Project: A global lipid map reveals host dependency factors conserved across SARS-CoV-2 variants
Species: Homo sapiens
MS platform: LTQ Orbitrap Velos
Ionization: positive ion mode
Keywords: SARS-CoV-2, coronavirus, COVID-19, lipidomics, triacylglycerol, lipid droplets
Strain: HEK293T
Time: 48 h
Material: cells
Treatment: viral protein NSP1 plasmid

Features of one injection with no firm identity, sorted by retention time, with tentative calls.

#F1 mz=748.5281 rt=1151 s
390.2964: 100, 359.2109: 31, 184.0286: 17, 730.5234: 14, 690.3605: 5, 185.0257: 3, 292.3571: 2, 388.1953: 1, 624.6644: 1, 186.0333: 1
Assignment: Best ion formula, uncertain: C43H75NO7P+. This scan alone may not settle the call.

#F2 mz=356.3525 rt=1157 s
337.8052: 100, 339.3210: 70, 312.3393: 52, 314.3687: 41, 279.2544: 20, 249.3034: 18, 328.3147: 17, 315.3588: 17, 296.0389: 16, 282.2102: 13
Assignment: Composition C22H46NO2+; not identified further. Much of the strong signal is not assigned to this ion.

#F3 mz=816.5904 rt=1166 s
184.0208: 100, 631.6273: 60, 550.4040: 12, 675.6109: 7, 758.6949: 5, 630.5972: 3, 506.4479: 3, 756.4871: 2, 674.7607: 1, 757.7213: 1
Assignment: Best ion formula, uncertain: C48H83NO7P+. This scan alone may not settle the call. Much of the strong signal is not assigned to this ion.
